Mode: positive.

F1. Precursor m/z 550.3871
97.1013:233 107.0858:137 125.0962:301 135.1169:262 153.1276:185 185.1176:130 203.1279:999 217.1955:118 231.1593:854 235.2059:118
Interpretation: Low-mass fragments fit 135.1169 C10H15+, 125.0962 C8H13O+, 97.1013 C7H13+. Formula candidates: C28H57NO7P+ 0.80. Top candidate: [M+H]+ of C28H56NO7P. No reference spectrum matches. Elutes at 705 s.

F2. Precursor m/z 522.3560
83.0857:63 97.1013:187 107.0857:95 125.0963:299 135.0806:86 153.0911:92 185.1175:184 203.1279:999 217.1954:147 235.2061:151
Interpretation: Low-mass fragments fit 125.0963 C8H13O+, 107.0857 C8H11+, 97.1013 C7H13+. Formula candidates: C26H53NO7P+ 0.77. Top candidate: [M+H]+ of C26H52NO7P. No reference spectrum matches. Elutes at 684 s.

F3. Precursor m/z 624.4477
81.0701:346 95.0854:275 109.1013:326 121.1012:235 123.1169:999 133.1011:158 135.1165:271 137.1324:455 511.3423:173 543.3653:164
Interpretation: Ion C35H62NO8+, likely [M+NH4]+ of C35H58O8; structure open. Confidence 0.83. Elutes at 679 s.

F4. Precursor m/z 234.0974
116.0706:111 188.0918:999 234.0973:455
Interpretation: Mass differences fit CH2O2 to 188.0918. Ion C9H16NO6+, likely [M+H]+ of C9H15NO6; structure open. Confidence 0.89. Elutes at 697 s.
Possible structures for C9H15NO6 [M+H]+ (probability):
3-[bis(2-carboxyethyl)amino]propanoic acid, O=C(O)CCN(CCC(=O)O)CCC(=O)O 8%
2-[bis(carboxymethyl)amino]-3-methylbutanoic acid, CC(C)C(C(=O)O)N(CC(=O)O)CC(=O)O 4%
not listed 88%

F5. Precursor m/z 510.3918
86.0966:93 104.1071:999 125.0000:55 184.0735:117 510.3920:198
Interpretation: Likely the lipid LPC O-18:0 (C26H56NO6P, [M+H]+). Confidence 0.76. Elutes at 780 s.

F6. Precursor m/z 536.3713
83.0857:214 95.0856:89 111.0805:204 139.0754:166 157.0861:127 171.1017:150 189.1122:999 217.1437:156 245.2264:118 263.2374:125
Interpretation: Low-mass fragments fit 139.0754 C8H11O2+, 111.0805 C7H11O+, 83.0857 C6H11+. Formula candidates: C27H55NO7P+ 0.70. Top candidate: [M+H]+ of C27H54NO7P. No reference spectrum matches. Elutes at 698 s.

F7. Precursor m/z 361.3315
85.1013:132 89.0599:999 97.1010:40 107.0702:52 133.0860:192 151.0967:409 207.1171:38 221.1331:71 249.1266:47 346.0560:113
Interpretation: Likely 2-[2-(2-pentadecoxyethoxy)ethoxy]ethanol, CCCCCCCCCCCCCCCOCCOCCOCCO or a close isomer (C21H44O4, [M+H]+). Confidence 0.73. Elutes at 687 s.
Possible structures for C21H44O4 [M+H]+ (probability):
2-[2-(2-pentadecoxyethoxy)ethoxy]ethanol, CCCCCCCCCCCCCCCOCCOCCOCCO 73%
not listed 27%

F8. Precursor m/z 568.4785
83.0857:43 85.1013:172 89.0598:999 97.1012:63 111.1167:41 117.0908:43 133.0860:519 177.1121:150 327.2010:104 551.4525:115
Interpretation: Mass differences fit NH3 to 551.4525. [M+NH4]+ of C30H62O8; a weak lead is CCCCCCCCCCCCCCCCOCCOCCOCCOCCOCCOCCOCCO or something close to it. Confidence 0.70. Elutes at 700 s.
Possible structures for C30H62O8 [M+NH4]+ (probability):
CCCCCCCCCCCCCCCCOCCOCCOCCOCCOCCOCCOCCO 70%
not listed 30%

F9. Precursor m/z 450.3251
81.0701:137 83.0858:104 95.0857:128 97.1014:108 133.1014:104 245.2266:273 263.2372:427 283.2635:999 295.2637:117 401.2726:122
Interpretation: Tentative composition C23H48NO5S+. Confidence 0.73. Elutes at 678 s.

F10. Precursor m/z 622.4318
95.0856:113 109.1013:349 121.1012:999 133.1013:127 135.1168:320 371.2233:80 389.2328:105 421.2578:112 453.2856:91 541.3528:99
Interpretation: Tentative composition C35H60NO8+. Confidence 0.86. Elutes at 681 s.

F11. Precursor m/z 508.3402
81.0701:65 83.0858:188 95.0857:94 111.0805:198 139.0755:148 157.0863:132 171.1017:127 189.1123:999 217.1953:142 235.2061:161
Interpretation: Low-mass fragments fit 139.0755 C8H11O2+, 111.0805 C7H11O+, 83.0858 C6H11+. Formula candidates: C25H51NO7P+ 0.69. Top candidate: [M+H]+ of C25H50NO7P. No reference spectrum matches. Elutes at 677 s.

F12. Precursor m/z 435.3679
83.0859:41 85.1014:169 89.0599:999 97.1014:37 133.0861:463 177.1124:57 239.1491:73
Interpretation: [M+H]+ of C24H50O6; a weak lead is CCCCCCCCCCCCCCOCCOCCOCCOCCOCCO or something close to it. Likely class: Organooxygen compounds. Confidence 0.57. Elutes at 672 s.
Possible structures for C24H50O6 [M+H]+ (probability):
CCCCCCCCCCCCCCOCCOCCOCCOCCOCCO 57%
not listed 43%

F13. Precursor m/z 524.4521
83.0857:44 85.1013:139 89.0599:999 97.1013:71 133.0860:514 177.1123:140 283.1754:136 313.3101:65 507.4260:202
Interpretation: Mass differences fit NH3 to 507.4260. [M+NH4]+ of C28H58O7; a weak lead is CCCCCCCCCCCCCCCCOCCOCCOCCOCCOCCOCCO or something close to it. Confidence 0.57. Elutes at 700 s.
Possible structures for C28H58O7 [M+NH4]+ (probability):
CCCCCCCCCCCCCCCCOCCOCCOCCOCCOCCOCCO 57%
not listed 43%

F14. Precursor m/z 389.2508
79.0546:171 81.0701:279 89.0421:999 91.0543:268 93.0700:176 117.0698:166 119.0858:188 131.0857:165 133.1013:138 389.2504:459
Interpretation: Low-mass fragments fit 119.0858 C9H11+, 91.0543 C7H7+, 81.0701 C6H9+. Commonly read as 91.0543 (benzyl or tropylium), though other structures fit. Formula candidates: C24H37O2S+ 0.08. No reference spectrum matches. Elutes at 672 s.

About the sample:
Source given for the study: Ocean Environmental Samples
Mass spectrometer: Q Exactive
Study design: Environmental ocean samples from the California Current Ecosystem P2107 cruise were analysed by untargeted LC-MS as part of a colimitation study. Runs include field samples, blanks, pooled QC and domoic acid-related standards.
This injection: method: Q Exactive
Data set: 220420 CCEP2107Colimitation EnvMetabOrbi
